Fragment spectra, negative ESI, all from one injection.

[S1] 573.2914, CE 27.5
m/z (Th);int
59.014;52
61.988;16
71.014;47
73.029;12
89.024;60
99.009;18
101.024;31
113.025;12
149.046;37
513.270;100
The ion is C28H45O12-. Likely class: Prenol lipids.
Peak assignments: 59.014 C2H3O2-; 71.014 C3H3O2-; 73.029 C3H5O2-; 89.024 C3H5O3-; 99.009 C4H3O3-; 101.024 C4H5O3-; 113.025 C5H5O3-; 149.046 C5H9O5-

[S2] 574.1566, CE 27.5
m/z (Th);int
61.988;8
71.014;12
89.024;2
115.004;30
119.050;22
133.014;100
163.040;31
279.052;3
Tentatively CC(=O)OC(CC(=O)OC1=CCC2(O)C3Cc4ccc(O)c5c4C2(CCN3C)C1O5)C(=O)OC(CC(=O)O)C(=O)O (C27H29NO13, [M-H]-).
Peak assignments: 71.014 C3H3O2-; 115.004 C4H3O4-; 119.050 C8H7O-; 133.014 C4H5O5-; 163.040 C9H7O3-
Structure candidates for C27H29NO13 [M-H]-, most likely first: CC(=O)OC(CC(=O)OC1=CCC2(O)C3Cc4ccc(O)c5c4C2(CCN3C)C1O5)C(=O)OC(CC(=O)O)C(=O)O 66%; not listed 34%

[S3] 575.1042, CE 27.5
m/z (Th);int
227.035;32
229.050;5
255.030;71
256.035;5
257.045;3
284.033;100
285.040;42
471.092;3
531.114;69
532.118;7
Ion C26H23O15-, likely [M-H]- of C26H24O15; structure open.

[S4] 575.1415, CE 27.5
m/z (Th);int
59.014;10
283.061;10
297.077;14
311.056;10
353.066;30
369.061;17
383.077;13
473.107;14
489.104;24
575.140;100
Ion C27H27O14-, likely [M-H]- of C27H28O14; structure open.

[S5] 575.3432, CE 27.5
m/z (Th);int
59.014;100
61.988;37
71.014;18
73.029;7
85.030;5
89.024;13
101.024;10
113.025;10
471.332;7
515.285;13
Low-mass fragments fit 113.025 C5H5O3-, 101.024 C4H5O3-, 89.024 C3H5O3-, 85.030 C4H5O2-, 73.029 C3H5O2-, 71.014 C3H3O2-, 59.014 C2H3O2-.

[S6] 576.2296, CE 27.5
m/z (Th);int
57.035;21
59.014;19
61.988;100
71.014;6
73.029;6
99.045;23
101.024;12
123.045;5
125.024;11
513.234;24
Best ion formula, uncertain: C25H38NO14-.
Peak assignments: 57.035 C3H5O-; 59.014 C2H3O2-; 71.014 C3H3O2-; 73.029 C3H5O2-; 99.045 C5H7O2-; 101.024 C4H5O3-; 123.045 C7H7O2-; 125.024 C6H5O3-

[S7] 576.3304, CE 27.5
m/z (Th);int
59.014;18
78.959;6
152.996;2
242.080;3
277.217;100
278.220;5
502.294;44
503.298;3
Best ion formula, uncertain: C28H51NO9P-.

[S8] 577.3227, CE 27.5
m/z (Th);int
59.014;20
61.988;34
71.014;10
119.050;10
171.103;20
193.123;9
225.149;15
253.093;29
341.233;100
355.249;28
The ion is C28H49O12-.

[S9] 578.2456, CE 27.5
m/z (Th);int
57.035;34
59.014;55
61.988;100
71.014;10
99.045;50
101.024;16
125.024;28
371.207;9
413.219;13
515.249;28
Best ion formula, uncertain: C25H40NO14-.
Peak assignments: 57.035 C3H5O-; 59.014 C2H3O2-; 71.014 C3H3O2-; 99.045 C5H7O2-; 101.024 C4H5O3-; 125.024 C6H5O3-; 413.219 C21H33O8- loss of C4H7NO6

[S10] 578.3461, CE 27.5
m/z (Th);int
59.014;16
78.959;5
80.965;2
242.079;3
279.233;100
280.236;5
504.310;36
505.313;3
Best ion formula, uncertain: C28H53NO9P-.

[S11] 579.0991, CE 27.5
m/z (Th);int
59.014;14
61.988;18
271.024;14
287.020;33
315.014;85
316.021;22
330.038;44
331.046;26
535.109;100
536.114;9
The ion is C25H23O16-.

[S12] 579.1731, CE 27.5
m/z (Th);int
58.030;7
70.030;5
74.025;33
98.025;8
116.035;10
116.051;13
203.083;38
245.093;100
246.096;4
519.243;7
The ion is C28H27N4O10-.

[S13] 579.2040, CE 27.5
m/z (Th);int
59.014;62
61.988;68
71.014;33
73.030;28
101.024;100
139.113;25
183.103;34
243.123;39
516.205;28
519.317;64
Low-mass fragments fit 139.113 C9H15O-, 101.024 C4H5O3-, 73.030 C3H5O2-, 71.014 C3H3O2-, 59.014 C2H3O2-.

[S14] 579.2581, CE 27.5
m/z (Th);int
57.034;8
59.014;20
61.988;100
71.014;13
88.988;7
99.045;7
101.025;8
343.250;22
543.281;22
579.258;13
Low-mass fragments fit 101.025 C4H5O3-, 71.014 C3H3O2-, 59.014 C2H3O2-, 57.034 C3H5O-.

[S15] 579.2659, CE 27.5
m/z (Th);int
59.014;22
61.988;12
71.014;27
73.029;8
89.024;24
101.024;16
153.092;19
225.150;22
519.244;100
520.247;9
The ion is C26H43O14-. Likely class: Fatty Acyls.
Peak assignments: 59.014 C2H3O2-; 71.014 C3H3O2-; 73.029 C3H5O2-; 89.024 C3H5O3-; 101.024 C4H5O3-; 153.092 C9H13O2-; 225.150 C13H21O3-

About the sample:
Species named by the depositors: Sedum alfredii
Instrument: Q Exactive
Dataset: Reference metabolome of Sedum alfredii, several tissues, redundant spectra removed
